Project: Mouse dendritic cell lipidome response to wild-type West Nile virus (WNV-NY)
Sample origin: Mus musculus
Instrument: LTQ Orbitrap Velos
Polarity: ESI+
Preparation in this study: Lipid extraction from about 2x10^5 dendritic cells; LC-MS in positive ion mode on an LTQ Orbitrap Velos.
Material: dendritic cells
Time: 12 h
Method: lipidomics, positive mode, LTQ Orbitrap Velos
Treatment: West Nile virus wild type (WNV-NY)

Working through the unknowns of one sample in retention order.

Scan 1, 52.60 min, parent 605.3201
Major (above 25% of base peak)	335.156, 549.265 [C29H43O6P2+ (loss of C4H8)], 279.101, 271.212, 493.213
Minor (below 25%)	297.097, 241.062, 215.119, 223.009, 243.161, 353.178, 437.107, 159.048, 343.096, 399.125, 213.113, 335.996, 281.121, 319.088, 205.020, 587.480, 193.032, 277.231, 550.178, 225.037
Annotation: [M+H]+ of C33H50O6P2, probably Bis (2,4-di-tert-butylphenyl) pentaerythritol diphosphite, CC(C)(C)c1ccc(OP2OCC3(CO2)COP(Oc2ccc(C(C)(C)C)cc2C(C)(C)C)OC3)c(C(C)(C)C)c1. A better scan would help confirm this.
Ranked candidates for C33H50O6P2 [M+H]+: Bis (2,4-di-tert-butylphenyl) pentaerythritol diphosphite, CC(C)(C)c1ccc(OP2OCC3(CO2)COP(Oc2ccc(C(C)(C)C)cc2C(C)(C)C)OC3)c(C(C)(C)C)c1 (0.73) | none of these (0.27)

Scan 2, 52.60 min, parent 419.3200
Major (above 25% of base peak)	149.025 [C8H5O3+], 401.382
Minor (below 25%)	121.102 [C9H13+], 135.118 [C10H15+], 95.086 [C7H11+], 109.102 [C8H13+], 123.118 [C9H15+], 149.134 [C11H17+], 167.036 [C8H7O4+], 163.149 [C12H19+], 97.066, 97.102, 165.034, 93.071, 165.048, 196.943, 155.009, 240.754, 229.170
Annotation: Tentative composition C26H43O4+. A better scan would help confirm this.

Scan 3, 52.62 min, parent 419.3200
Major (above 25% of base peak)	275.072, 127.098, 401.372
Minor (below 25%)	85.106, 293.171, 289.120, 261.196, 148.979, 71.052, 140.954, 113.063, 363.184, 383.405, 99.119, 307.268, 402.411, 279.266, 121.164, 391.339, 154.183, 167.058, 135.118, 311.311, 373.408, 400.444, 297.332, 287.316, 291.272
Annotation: Tentative composition C26H43O4+. A better scan would help confirm this. Much of the strong signal is not assigned to this ion.

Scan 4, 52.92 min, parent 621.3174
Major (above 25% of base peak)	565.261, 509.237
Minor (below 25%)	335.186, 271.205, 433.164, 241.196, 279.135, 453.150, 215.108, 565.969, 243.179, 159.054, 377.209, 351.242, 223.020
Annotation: The ion is C33H51O7P2+. A better scan would help confirm this.

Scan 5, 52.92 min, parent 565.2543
Major (above 25% of base peak)	509.191 [C25H35O7P2+ (loss of C4H8)], 223.054, 279.117, 453.127 [C21H27O7P2+ (loss of C8H16)], 565.253 [precursor], 271.208 [C19H27O+], 215.145 [C15H19O+]
Minor (below 25%)	335.180, 377.095 [C15H23O7P2+ (loss of C14H20)], 159.082 [C11H11O+], 213.166 [C16H21+], 241.064 [C11H14O4P+], 243.177 [C17H23O+], 310.313, 193.043, 397.064 [C17H19O7P2+ (loss of C12H24)], 282.281, 297.127, 327.340, 299.309, 121.102, 321.031, 231.081, 231.177, 493.397, 175.017, 197.134, 267.114
Annotation: Tentative composition C29H43O7P2+.

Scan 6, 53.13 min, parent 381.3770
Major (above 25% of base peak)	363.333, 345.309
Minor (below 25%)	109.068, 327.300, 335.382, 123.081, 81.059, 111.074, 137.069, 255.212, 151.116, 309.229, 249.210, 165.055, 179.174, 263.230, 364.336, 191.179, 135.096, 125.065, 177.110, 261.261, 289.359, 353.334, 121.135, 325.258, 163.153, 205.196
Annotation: The ion is C25H49O2+. A better scan would help confirm this. Much of the strong signal is not assigned to this ion.

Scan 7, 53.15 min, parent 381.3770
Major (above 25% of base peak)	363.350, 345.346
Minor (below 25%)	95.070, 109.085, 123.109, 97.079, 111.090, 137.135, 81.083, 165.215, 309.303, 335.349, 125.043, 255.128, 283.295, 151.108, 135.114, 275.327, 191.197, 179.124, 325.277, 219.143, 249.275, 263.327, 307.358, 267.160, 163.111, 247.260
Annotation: The ion is C25H49O2+. A better scan would help confirm this. Much of the strong signal is not assigned to this ion.

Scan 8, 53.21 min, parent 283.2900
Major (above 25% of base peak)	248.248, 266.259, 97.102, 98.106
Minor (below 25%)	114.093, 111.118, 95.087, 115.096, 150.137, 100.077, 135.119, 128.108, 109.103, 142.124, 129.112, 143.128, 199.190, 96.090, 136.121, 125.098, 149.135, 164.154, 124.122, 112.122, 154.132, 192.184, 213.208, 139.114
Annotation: No formula scored well. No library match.

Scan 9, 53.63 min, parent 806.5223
Major (above 25% of base peak)	588.372, 370.147, 184.041 [C11H6NO2+]
Minor (below 25%)	589.371, 241.120, 371.245, 747.612, 621.567, 219.217, 788.753, 535.671, 665.570, 194.980
Annotation: Tentative composition C48H69N3NaO6+. A better scan would help confirm this.
Ranked candidates for C48H69N3O6 [M+Na]+: Irganox 3114, CC(C)(C)c1cc(Cn2c(=O)n(Cc3cc(C(C)(C)C)c(O)c(C(C)(C)C)c3)c(=O)n(Cc3cc(C(C)(C)C)c(O)c(C(C)(C)C)c3)c2=O)cc(C(C)(C)C)c1O (0.24) | none of these (0.76)

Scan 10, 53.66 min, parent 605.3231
Major (above 25% of base peak)	335.162, 549.287, 279.121 [C22H15+], 271.198
Minor (below 25%)	493.240, 297.102, 241.073, 215.149, 223.070, 243.166, 353.166, 437.141, 159.060, 399.156, 343.100, 213.177, 549.937, 548.384, 281.117, 335.910, 205.129, 319.197, 411.267, 587.541, 193.055, 277.210
Annotation: [M+H]+ of C33H50O6P2, probably Bis (2,4-di-tert-butylphenyl) pentaerythritol diphosphite, CC(C)(C)c1ccc(OP2OCC3(CO2)COP(Oc2ccc(C(C)(C)C)cc2C(C)(C)C)OC3)c(C(C)(C)C)c1. Likely class: Benzene and substituted derivatives. A better scan would help confirm this.
Ranked candidates for C33H50O6P2 [M+H]+: Bis (2,4-di-tert-butylphenyl) pentaerythritol diphosphite, CC(C)(C)c1ccc(OP2OCC3(CO2)COP(Oc2ccc(C(C)(C)C)cc2C(C)(C)C)OC3)c(C(C)(C)C)c1 (0.73) | none of these (0.27)

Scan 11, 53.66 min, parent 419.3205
Major (above 25% of base peak)	149.025 [C8H5O3+]
Minor (below 25%)	401.382, 121.102 [C9H13+], 109.102 [C8H13+], 95.087 [C7H11+], 97.066 [C6H9O+], 135.118 [C10H15+], 97.102 [C7H13+], 123.118 [C9H15+], 137.134 [C10H17+], 149.134 [C11H17+], 111.118 [C8H15+], 383.367, 117.012, 374.381, 151.150, 111.081, 311.693, 92.011
Annotation: C26H43O4+; most likely C26H42O4 as [M+H]+. No structure assigned. Likely class: Benzene and substituted derivatives. A better scan would help confirm this.
Ranked candidates for C26H42O4 [M+H]+: Octyl decyl phthalate, CCCCCCCCCCOC(=O)c1ccccc1C(=O)OCCCCCCCC (0.03) | Dinonyl phthalate, CCCCCCCCCOC(=O)c1ccccc1C(=O)OCCCCCCCCC (0.03) | Diisononyl phthalate, CC(C)CCCCCCOC(=O)c1ccccc1C(=O)OCCCCCCC(C)C (0.03) | 2-O-dodecyl 1-O-hexyl benzene-1,2-dicarboxylate, CCCCCCCCCCCCOC(=O)c1ccccc1C(=O)OCCCCCC (0.03) | none of these (0.88)

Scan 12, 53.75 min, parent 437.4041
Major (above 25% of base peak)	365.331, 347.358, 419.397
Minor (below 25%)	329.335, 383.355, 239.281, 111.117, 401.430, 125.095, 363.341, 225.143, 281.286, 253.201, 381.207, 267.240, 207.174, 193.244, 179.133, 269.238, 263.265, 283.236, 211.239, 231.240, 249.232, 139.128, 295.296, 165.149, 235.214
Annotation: Tentative composition C28H53O3+. A better scan would help confirm this. Much of the strong signal is not assigned to this ion.

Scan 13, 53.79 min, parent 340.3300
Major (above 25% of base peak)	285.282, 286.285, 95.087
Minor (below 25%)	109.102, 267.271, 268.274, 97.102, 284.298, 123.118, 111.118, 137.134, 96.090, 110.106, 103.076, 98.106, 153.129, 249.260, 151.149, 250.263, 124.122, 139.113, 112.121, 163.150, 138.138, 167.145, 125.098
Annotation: Small ions: 111.118 C8H15+, 97.102 C7H13+. No formula scored well. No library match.

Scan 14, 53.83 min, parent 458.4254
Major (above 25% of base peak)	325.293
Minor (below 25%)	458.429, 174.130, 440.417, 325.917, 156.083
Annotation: The ion is C27H56NO4+. A better scan would help confirm this. Much of the strong signal is not assigned to this ion.

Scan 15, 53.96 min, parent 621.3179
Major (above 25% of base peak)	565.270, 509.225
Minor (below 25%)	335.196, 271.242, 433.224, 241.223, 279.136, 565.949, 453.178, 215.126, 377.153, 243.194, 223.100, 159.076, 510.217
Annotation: The ion is C33H51O7P2+. A better scan would help confirm this.
